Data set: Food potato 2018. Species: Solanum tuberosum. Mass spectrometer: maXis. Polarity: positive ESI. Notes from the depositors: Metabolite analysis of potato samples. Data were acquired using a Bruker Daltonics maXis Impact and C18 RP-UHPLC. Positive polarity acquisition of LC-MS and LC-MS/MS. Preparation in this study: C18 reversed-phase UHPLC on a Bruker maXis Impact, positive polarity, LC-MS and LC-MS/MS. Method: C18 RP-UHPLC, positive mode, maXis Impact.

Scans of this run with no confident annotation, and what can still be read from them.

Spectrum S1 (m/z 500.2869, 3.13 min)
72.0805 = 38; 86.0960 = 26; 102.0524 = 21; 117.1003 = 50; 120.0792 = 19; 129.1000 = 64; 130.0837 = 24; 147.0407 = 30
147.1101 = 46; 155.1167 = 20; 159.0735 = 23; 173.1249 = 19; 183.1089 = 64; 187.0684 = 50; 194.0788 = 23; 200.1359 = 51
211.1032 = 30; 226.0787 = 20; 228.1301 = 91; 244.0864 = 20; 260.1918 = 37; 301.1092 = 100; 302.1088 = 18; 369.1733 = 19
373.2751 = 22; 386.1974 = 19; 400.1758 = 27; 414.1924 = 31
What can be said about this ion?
By mass alone: 86.0960 C5H12N+, 72.0805 C4H10N+. Possible markers: 86.0960 (leucine or isoleucine immonium).

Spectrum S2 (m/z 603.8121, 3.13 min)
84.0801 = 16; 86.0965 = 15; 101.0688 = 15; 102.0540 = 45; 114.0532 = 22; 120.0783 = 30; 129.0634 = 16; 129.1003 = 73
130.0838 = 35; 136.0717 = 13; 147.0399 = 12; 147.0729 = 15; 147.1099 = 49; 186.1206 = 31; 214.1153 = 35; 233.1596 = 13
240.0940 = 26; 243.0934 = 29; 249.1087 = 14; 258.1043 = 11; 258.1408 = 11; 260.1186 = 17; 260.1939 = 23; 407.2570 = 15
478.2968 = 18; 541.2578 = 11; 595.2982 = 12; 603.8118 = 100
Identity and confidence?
By mass alone: 102.0540 C4H8NO2+, 86.0965 C5H12N+, 84.0801 C5H10N+. Possible markers: 86.0965 (leucine or isoleucine immonium), 84.0801 (lysine or pipecolate immonium).

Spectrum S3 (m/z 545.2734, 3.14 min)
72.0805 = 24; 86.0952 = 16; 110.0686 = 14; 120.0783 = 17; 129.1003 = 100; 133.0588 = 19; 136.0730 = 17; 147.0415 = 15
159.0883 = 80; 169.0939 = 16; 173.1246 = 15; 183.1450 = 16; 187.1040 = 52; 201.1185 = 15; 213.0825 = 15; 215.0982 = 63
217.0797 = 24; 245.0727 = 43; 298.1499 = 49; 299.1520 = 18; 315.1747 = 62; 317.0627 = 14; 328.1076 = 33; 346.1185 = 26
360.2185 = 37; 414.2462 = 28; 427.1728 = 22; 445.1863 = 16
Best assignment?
By mass alone: 86.0952 C5H12N+, 72.0805 C4H10N+. Possible markers: 86.0952 (leucine or isoleucine immonium).

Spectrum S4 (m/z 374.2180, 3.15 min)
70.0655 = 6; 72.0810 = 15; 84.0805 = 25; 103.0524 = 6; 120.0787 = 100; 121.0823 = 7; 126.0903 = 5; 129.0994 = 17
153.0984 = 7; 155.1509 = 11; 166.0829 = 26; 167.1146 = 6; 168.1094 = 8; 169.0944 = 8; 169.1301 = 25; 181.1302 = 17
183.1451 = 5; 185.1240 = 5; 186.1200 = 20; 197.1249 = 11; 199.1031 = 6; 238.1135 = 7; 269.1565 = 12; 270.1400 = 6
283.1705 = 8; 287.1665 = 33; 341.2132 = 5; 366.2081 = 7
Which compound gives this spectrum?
By mass alone: 84.0805 C5H10N+, 72.0810 C4H10N+, 70.0655 C4H8N+. Possible markers: 84.0805 (lysine or pipecolate immonium).

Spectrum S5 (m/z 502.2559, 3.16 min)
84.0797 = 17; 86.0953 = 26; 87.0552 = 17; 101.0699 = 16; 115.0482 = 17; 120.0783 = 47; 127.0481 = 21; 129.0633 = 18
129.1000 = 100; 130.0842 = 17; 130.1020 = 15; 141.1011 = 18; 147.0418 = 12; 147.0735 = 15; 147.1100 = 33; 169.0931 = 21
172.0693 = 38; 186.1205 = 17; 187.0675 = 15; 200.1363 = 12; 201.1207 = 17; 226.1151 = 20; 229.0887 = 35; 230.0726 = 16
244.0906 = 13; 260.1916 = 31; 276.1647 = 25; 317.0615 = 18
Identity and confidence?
By mass alone: 101.0699 C4H9N2O+, 87.0552 C3H7N2O+, 86.0953 C5H12N+, 84.0797 C5H10N+. Possible markers: 86.0953 (leucine or isoleucine immonium), 84.0797 (lysine or pipecolate immonium).

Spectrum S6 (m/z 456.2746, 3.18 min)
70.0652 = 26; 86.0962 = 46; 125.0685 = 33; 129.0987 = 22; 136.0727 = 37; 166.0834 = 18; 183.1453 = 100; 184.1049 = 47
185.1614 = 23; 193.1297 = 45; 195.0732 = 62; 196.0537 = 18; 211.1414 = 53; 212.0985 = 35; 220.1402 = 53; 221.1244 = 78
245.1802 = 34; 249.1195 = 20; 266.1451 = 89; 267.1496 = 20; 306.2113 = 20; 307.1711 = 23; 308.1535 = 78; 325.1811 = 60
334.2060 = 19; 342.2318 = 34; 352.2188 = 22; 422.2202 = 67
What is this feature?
By mass alone: 86.0962 C5H12N+, 70.0652 C4H8N+. Possible markers: 86.0962 (leucine or isoleucine immonium), 70.0652 (proline immonium).

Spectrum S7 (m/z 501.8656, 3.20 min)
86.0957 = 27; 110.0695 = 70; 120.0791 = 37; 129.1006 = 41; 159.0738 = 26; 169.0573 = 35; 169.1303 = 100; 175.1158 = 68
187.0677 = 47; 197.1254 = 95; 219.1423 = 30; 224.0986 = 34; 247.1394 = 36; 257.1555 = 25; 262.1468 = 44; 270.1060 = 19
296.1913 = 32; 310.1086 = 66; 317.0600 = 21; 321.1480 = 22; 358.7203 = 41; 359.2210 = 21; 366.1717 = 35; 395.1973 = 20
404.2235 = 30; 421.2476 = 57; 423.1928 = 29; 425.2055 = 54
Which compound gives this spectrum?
By mass alone: 86.0957 C5H12N+. Possible markers: 86.0957 (leucine or isoleucine immonium).

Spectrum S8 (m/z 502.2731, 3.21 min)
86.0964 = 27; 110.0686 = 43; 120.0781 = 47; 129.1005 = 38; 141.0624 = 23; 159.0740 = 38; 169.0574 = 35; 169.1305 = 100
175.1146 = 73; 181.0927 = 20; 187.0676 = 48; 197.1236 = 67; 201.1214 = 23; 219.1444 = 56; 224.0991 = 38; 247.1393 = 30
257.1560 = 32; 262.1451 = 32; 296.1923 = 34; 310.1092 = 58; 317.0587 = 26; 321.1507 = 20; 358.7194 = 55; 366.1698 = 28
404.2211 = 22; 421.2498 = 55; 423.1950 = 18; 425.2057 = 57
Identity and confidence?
By mass alone: 86.0964 C5H12N+. Possible markers: 86.0964 (leucine or isoleucine immonium).

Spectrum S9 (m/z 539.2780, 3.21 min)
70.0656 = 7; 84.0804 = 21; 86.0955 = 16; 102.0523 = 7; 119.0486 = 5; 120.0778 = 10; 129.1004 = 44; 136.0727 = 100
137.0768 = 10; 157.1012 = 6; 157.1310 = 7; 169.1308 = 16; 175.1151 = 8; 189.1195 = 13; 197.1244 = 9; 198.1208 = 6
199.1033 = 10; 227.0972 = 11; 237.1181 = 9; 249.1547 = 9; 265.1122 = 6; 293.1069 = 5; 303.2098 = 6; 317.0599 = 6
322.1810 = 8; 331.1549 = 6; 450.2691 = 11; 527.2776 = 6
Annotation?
By mass alone: 157.1012 C12H13+, 86.0955 C5H12N+, 84.0804 C5H10N+, 70.0656 C4H8N+. Possible markers: 86.0955 (leucine or isoleucine immonium), 84.0804 (lysine or pipecolate immonium).

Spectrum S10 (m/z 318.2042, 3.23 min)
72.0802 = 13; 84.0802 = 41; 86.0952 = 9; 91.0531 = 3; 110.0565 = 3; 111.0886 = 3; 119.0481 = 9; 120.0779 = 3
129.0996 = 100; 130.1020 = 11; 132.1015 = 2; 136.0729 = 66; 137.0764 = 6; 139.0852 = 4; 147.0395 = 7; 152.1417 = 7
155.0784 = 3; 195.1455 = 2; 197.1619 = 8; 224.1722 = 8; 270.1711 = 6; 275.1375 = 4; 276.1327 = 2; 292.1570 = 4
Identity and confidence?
Ion formula probably C19H28NO3+. The call may need more than this one scan. Some main peaks are unassigned, so the spectrum may be mixed.

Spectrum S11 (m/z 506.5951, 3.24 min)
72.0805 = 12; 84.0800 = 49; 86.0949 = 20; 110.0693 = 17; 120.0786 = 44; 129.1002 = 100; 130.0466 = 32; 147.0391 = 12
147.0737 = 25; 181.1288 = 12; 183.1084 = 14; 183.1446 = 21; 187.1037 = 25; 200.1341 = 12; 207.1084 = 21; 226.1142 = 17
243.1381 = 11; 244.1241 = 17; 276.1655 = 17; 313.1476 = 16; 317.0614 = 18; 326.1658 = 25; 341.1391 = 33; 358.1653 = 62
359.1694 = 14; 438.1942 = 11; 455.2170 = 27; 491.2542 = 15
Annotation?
By mass alone: 84.0800 C5H10N+, 72.0805 C4H10N+. Possible markers: 84.0800 (lysine or pipecolate immonium).

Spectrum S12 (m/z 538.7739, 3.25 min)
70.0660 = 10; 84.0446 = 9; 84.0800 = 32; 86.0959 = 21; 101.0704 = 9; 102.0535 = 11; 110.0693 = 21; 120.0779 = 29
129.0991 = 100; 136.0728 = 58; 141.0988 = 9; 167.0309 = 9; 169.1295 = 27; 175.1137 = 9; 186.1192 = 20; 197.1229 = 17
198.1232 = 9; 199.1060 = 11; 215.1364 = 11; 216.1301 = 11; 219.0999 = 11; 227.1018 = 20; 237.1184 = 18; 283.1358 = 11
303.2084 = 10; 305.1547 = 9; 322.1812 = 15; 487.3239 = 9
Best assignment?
By mass alone: 101.0704 C4H9N2O+, 86.0959 C5H12N+, 84.0800 C5H10N+, 84.0446 C4H6NO+, 70.0660 C4H8N+. Possible markers: 86.0959 (leucine or isoleucine immonium), 84.0800 (lysine or pipecolate immonium).

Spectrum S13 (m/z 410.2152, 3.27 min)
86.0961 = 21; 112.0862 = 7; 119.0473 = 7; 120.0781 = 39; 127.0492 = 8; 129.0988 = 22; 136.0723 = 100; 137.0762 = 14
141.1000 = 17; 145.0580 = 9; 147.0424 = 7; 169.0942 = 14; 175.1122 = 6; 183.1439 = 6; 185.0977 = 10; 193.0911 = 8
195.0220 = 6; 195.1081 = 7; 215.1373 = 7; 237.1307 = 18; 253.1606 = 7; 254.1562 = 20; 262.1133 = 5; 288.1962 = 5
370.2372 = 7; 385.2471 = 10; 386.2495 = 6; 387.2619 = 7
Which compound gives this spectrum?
By mass alone: 112.0862 C5H10N3+, 86.0961 C5H12N+. Possible markers: 86.0961 (leucine or isoleucine immonium).

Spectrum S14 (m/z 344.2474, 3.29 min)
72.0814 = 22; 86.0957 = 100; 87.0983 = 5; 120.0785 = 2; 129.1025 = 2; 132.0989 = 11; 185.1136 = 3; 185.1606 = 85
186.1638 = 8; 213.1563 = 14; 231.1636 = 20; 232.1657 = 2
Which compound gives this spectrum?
By mass alone: 86.0957 C5H12N+, 72.0814 C4H10N+. Possible markers: 86.0957 (leucine or isoleucine immonium).

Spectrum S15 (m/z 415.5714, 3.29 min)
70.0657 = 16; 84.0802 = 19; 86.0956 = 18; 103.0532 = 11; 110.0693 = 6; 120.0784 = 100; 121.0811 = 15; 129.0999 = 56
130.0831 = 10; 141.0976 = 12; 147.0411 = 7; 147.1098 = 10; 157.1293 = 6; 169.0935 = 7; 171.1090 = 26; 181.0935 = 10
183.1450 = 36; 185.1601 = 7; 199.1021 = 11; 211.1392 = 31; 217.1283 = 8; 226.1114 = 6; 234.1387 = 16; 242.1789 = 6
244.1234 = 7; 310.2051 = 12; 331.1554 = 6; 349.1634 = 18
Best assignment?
By mass alone: 86.0956 C5H12N+, 84.0802 C5H10N+, 70.0657 C4H8N+. Possible markers: 86.0956 (leucine or isoleucine immonium), 84.0802 (lysine or pipecolate immonium), 70.0657 (proline immonium).

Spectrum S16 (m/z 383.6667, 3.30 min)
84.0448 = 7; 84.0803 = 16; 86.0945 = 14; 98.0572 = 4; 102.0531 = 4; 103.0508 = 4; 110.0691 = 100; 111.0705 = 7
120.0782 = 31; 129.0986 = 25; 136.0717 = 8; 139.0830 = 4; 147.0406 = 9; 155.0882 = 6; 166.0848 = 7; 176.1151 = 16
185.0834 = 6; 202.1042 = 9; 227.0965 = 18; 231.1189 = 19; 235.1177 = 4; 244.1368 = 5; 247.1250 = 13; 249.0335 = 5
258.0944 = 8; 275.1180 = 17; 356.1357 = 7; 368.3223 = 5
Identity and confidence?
By mass alone: 84.0803 C5H10N+, 84.0448 C4H6NO+. Possible markers: 84.0803 (lysine or pipecolate immonium).

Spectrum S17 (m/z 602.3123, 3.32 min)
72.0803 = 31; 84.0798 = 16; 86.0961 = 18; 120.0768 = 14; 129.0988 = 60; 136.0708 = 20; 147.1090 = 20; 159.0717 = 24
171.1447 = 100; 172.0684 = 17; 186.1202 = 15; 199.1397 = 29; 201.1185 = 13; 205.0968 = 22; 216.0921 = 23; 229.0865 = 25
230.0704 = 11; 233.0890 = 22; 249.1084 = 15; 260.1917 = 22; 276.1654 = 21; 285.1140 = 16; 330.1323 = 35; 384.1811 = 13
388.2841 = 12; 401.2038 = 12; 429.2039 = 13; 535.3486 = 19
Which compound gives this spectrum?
By mass alone: 86.0961 C5H12N+, 84.0798 C5H10N+, 72.0803 C4H10N+. Possible markers: 86.0961 (leucine or isoleucine immonium), 84.0798 (lysine or pipecolate immonium).

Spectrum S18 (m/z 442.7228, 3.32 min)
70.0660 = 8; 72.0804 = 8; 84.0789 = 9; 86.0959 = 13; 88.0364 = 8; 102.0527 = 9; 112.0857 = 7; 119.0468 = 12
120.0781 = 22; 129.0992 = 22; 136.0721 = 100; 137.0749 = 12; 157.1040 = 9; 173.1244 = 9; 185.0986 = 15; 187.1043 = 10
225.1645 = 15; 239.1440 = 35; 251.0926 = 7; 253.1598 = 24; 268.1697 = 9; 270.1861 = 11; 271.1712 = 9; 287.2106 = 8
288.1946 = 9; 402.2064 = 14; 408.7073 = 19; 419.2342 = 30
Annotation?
By mass alone: 86.0959 C5H12N+, 72.0804 C4H10N+, 70.0660 C4H8N+.

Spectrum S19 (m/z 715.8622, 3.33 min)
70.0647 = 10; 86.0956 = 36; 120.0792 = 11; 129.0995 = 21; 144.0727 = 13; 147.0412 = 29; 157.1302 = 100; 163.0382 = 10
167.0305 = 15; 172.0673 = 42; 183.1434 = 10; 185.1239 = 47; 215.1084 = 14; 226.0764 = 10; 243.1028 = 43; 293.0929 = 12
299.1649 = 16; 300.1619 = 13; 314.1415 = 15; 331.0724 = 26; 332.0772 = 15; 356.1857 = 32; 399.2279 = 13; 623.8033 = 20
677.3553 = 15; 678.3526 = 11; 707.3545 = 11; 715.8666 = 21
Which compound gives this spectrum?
By mass alone: 86.0956 C5H12N+, 70.0647 C4H8N+. Possible markers: 86.0956 (leucine or isoleucine immonium).
